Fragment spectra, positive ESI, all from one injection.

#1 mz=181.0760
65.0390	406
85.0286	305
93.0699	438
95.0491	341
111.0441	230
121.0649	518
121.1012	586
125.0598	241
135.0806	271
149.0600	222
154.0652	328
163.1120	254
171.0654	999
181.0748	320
Neutral losses: HCN to 154.0652. By mass alone: 121.1012 C9H13+, 93.0699 C7H9+. No confident formula. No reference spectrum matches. RT = 2.5 min

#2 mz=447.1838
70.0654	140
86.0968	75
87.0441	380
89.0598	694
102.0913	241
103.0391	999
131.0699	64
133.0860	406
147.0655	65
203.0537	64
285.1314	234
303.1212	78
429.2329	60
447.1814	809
Neutral losses: C6H10O5 to 285.1314. By mass alone: 147.0655 C6H11O4+, 133.0860 C6H13O3+, 103.0391 C4H7O3+, 89.0598 C4H9O2+, 87.0441 C4H7O2+, 86.0968 C5H12N+, 70.0654 C4H8N+. Possible markers: 133.0860 (polyethylene glycol unit), 89.0598 (polyethylene glycol unit). No confident formula. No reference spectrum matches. RT = 2.6 min

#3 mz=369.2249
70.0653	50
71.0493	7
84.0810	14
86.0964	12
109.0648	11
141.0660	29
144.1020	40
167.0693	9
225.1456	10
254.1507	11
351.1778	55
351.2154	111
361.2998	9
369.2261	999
Neutral losses: H2O to 351.2154. By mass alone: 144.1020 C7H14NO2+, 141.0660 C6H9N2O2+, 109.0648 C7H9O+, 86.0964 C5H12N+, 84.0810 C5H10N+, 71.0493 C4H7O+, 70.0653 C4H8N+. Possible markers: 70.0653 (proline immonium). No confident formula. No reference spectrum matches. RT = 2.6 min

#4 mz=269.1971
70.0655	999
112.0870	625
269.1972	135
Ion formula probably C13H25N4O2+. Estimated probability 0.71. RT = 2.6 min.
Assigned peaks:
- m/z 70.0655 C4H8N+
- m/z 112.0870 C5H10N3+
- m/z 269.1972 C13H25N4O2+ precursor

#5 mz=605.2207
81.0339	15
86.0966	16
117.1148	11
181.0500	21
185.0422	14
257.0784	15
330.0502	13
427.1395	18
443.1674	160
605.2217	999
Neutral losses: C6H10O5 to 443.1674. By mass alone: 86.0966 C5H12N+, 81.0339 C5H5O+. No confident formula. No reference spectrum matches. RT = 2.5 min

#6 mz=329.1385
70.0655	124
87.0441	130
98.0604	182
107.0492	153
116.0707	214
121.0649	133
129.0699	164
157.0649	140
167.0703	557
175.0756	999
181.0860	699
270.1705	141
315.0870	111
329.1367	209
By mass alone: 129.0699 C10H9+, 121.0649 C8H9O+, 116.0707 C5H10NO2+, 107.0492 C7H7O+, 98.0604 C5H8NO+, 87.0441 C4H7O2+, 70.0655 C4H8N+. Ranked ion formulas (unconfirmed): C11H25N2O7S+, score 0.41. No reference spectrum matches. RT = 2.7 min

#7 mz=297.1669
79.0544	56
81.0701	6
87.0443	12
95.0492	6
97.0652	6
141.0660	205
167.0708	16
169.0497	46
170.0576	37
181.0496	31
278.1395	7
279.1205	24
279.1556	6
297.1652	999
By mass alone: 87.0443 C4H7O2+, 79.0544 C6H7+. Ranked ion formulas (unconfirmed): C11H25N2O7+, score 0.38. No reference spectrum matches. RT = 2.5 min

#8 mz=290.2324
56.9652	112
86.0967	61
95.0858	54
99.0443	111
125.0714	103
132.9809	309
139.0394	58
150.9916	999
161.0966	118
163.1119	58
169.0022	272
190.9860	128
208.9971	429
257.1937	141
By mass alone: 86.0967 C5H12N+. No confident formula. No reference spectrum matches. RT = 2.7 min

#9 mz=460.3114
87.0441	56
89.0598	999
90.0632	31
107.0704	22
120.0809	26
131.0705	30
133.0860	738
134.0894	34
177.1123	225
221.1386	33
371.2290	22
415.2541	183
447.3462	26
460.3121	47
Tentatively PEG-10EO, CCOCCOCCOCCOCCOCCOCCOCCOCCOCCO (C20H42O10, [M+NH4]+). Class: Organooxygen compounds. Estimated probability 0.55. RT = 2.6 min.
Chance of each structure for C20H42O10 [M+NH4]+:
- PEG-10EO, CCOCCOCCOCCOCCOCCOCCOCCOCCOCCO: 0.55
- other: 0.45
Assigned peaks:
- m/z 87.0441 C4H7O2+
- m/z 89.0598 C4H9O2+
- m/z 133.0860 C6H13O3+
- m/z 177.1123 C8H17O4+
- m/z 415.2541 C18H39O10+ (C2H7N lost)
- m/z 460.3121 C20H46NO10+ precursor

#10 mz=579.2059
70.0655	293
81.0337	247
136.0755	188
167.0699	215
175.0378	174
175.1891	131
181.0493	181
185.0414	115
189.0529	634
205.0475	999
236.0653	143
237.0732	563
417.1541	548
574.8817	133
Neutral losses: C6H10O5 to 417.1541. By mass alone: 81.0337 C5H5O+, 70.0655 C4H8N+. Possible markers: 70.0655 (proline immonium). No confident formula. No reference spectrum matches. RT = 2.6 min

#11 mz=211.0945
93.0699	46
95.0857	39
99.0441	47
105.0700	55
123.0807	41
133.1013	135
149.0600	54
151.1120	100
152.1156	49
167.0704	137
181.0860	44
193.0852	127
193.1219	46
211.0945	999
Ion formula probably C9H16NaO4+. This spectrum alone may not be enough to confirm it. RT = 2.7 min

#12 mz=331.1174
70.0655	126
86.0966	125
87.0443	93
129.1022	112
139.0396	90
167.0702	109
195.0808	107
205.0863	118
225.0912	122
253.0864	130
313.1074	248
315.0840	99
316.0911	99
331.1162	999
Neutral losses: H2O to 313.1074. By mass alone: 139.0396 C7H7O3+, 87.0443 C4H7O2+, 86.0966 C5H12N+, 70.0655 C4H8N+. Possible markers: 86.0966 (leucine or isoleucine immonium), 70.0655 (proline immonium). No confident formula. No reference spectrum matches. RT = 2.6 min

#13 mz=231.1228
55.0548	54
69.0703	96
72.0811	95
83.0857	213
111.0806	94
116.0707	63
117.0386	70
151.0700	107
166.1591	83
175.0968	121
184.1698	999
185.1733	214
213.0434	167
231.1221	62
Composition C11H19O5+; not identified further. A better scan would help confirm this. Some main peaks are unassigned, so the spectrum may be mixed. RT = 2.7 min

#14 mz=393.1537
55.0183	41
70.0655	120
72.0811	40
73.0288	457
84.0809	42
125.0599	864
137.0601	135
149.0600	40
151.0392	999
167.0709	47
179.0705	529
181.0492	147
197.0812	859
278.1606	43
The ion at 197.0812 would be the monomer if this is a proton-bound dimer. By mass alone: 125.0599 C7H9O2+, 73.0288 C3H5O2+, 70.0655 C4H8N+. Ranked ion formulas (unconfirmed): C14H26N4O7P+, score 0.12. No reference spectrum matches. RT = 2.6 min

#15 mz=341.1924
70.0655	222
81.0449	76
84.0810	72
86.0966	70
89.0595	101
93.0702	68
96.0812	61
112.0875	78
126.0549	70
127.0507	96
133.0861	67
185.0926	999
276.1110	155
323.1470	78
Ranked ion formulas (unconfirmed): C14H25N6O4+, score 0.56; C13H29N2O8+, score 0.10. The first would be C14H24N6O4 as [M+H]+. If C14H25N6O4+: fragments: 185.0926 C8H13N2O3+, 127.0507 C5H7N2O2+, 126.0549 C6H8NO2+, 112.0875 C5H10N3+, 96.0812 C6H10N+, 93.0702 C7H9+, 86.0966 C5H12N+, 84.0810 C5H10N+, 81.0449 C4H5N2+, 70.0655 C4H8N+. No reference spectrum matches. RT = 2.5 min

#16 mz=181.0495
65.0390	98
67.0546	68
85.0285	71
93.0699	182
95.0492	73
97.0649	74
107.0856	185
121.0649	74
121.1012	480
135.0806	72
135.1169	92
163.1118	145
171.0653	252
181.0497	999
Composition C9H9O4+; not identified further. Possibly formed in the source. RT = 2.6 min

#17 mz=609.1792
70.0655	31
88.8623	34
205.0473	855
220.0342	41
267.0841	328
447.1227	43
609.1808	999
Ion formula probably C26H34NaO15+. Estimated probability 0.54. RT = 2.5 min.
Chance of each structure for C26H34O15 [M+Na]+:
- COc1cc(C(=O)OCC2OC(OC(CO)C(O)c3cc(OC)c(O)c(OC)c3)C(O)C(O)C2O)cc(OC)c1O: 0.13
- other: 0.87
Assigned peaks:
- m/z 205.0473 C9H10NaO4+
- m/z 267.0841 C11H16NaO6+
- m/z 609.1808 C26H34NaO15+ precursor

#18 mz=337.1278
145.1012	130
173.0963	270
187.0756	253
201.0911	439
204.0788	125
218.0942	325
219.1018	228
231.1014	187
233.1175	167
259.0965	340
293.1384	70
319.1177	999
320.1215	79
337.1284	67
Ion formula probably C17H21O7+. This spectrum alone may not be enough to confirm it. Estimated probability 0.78. RT = 2.4 min.
Assigned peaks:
- m/z 145.1012 C11H13+
- m/z 173.0963 C12H13O+
- m/z 187.0756 C12H11O2+
- m/z 201.0911 C13H13O2+
- m/z 204.0788 C12H12O3+•
- m/z 218.0942 C13H14O3+•
- m/z 219.1018 C13H15O3+
- m/z 231.1014 C14H15O3+
- m/z 233.1175 C14H17O3+
- m/z 259.0965 C15H15O4+ (C2H6O3 lost)
- m/z 293.1384 C16H21O5+ (CO2 lost)
- m/z 319.1177 C17H19O6+ (H2O lost)
- m/z 337.1284 C17H21O7+ precursor

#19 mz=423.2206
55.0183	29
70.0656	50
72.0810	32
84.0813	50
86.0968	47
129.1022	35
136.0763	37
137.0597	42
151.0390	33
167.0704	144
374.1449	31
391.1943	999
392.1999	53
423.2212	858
Neutral losses: CH4O to 391.1943. By mass alone: 84.0813 C5H10N+, 70.0656 C4H8N+. No confident formula. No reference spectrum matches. RT = 2.6 min

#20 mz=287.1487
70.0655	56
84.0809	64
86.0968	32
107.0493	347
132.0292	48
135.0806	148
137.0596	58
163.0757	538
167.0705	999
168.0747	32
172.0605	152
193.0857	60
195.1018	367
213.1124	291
Tentatively COc1cc(CCCO)cc(OC)c1OC(CO)CO (C14H22O6, [M+H]+). Class: Benzene and substituted derivatives. Estimated probability 0.66. RT = 2.5 min.
Chance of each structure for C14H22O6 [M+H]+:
- COc1cc(CCCO)cc(OC)c1OC(CO)CO: 0.66
- other: 0.34
Assigned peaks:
- m/z 107.0493 C7H7O+
- m/z 135.0806 C9H11O+
- m/z 137.0596 C8H9O2+
- m/z 167.0705 C9H11O3+
- m/z 193.0857 C11H13O3+ (C3H10O3 lost)
- m/z 195.1018 C11H15O3+ (C3H8O3 lost)
- m/z 213.1124 C11H17O4+ (C3H6O2 lost)

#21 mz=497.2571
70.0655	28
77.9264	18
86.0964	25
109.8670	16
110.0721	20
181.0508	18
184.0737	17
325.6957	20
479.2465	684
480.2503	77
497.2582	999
Neutral losses: H2O to 479.2465. Ranked ion formulas (unconfirmed): C21H38N4NaO8+, score 0.20. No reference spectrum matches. RT = 2.6 min

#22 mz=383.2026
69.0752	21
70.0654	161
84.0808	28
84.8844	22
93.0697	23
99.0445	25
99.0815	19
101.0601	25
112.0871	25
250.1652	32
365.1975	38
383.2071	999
By mass alone: 112.0871 C5H10N3+, 101.0601 C5H9O2+, 99.0445 C5H7O2+, 93.0697 C7H9+, 84.0808 C5H10N+, 70.0654 C4H8N+. Possible markers: 84.0808 (lysine or pipecolate immonium), 70.0654 (proline immonium). No confident formula. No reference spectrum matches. RT = 2.5 min

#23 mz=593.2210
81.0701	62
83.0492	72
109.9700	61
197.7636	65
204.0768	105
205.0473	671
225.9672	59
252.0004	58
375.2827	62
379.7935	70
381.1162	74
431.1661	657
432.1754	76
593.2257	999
By mass alone: 83.0492 C5H7O+, 81.0701 C6H9+. No confident formula. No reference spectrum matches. RT = 2.6 min

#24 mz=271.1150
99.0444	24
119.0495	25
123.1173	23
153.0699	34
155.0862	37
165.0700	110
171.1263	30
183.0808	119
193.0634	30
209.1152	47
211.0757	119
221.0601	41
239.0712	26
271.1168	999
Likely calcium adduct ion: CaC11H23N2OS+. Estimated probability 0.51. RT = 2.7 min

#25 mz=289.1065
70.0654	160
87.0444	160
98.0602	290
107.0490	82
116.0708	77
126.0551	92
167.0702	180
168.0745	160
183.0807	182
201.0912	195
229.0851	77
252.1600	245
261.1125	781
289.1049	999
Neutral losses: CO to 261.1125. By mass alone: 126.0551 C6H8NO2+, 116.0708 C5H10NO2+, 98.0602 C5H8NO+, 87.0444 C4H7O2+, 70.0654 C4H8N+. Possible markers: 70.0654 (proline immonium). No confident formula. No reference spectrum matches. RT = 2.5 min

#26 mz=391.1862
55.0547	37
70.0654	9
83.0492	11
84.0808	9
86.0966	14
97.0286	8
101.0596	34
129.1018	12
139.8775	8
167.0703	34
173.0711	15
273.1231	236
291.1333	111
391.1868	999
Ranked ion formulas (unconfirmed): C20H27N2O6+, score 0.55. If C20H27N2O6+: main product ions: 291.1333 C15H19N2O4+, 273.1231 C15H17N2O3+, 173.0711 C10H9N2O+, 167.0703 C9H11O3+, 129.1018 C6H13N2O+, 101.0596 C5H9O2+, 86.0966 C5H12N+, 83.0492 C5H7O+, 55.0547 C4H7+. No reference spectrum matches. RT = 2.6 min

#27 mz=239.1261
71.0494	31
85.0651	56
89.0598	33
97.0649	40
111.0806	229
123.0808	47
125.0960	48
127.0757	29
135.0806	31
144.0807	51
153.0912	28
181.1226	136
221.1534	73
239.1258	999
Ion formula probably C11H20NaO4+. This spectrum alone may not be enough to confirm it. Estimated probability 0.57. RT = 2.6 min.
Assigned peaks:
- m/z 71.0494 C4H7O+
- m/z 85.0651 C5H9O+
- m/z 89.0598 C4H9O2+
- m/z 97.0649 C6H9O+
- m/z 111.0806 C7H11O+
- m/z 123.0808 C8H11O+
- m/z 125.0960 C8H13O+
- m/z 127.0757 C7H11O2+
- m/z 135.0806 C9H11O+
- m/z 153.0912 C9H13O2+ (C2H7NaO2 lost)
- m/z 181.1226 C11H17O2+ (H3NaO2 lost)
- m/z 239.1258 C11H20NaO4+ precursor

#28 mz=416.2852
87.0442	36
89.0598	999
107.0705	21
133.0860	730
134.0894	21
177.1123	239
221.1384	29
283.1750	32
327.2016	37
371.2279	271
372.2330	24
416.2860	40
Ion C18H42NO9+, likely [M+NH4]+ of C18H38O9; structure open. Class: Organooxygen compounds. Estimated probability 0.84. RT = 2.5 min.
Chance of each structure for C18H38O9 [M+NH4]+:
- 3,6,9,12,15,18,21,24-octaoxahexacosan-1-ol, CCOCCOCCOCCOCCOCCOCCOCCOCCO: 0.41
- other: 0.59
Assigned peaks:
- m/z 89.0598 C4H9O2+
- m/z 133.0860 C6H13O3+
- m/z 177.1123 C8H17O4+
- m/z 371.2279 C16H35O9+ (C2H7N lost)
- m/z 416.2860 C18H42NO9+ precursor

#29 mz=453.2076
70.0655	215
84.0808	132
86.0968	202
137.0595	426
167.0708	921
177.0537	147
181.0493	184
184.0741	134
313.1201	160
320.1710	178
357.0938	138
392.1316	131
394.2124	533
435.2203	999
By mass alone: 86.0968 C5H12N+, 84.0808 C5H10N+, 70.0655 C4H8N+. Possible markers: 70.0655 (proline immonium). No confident formula. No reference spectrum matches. RT = 2.6 min

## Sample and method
Organism or sample type: Homo sapiens
Instrument: Q Exactive
Sample: method: C18 RP-UHPLC Q Exactive positive; extract: 100% water; material: feces; swab type: S2
Project: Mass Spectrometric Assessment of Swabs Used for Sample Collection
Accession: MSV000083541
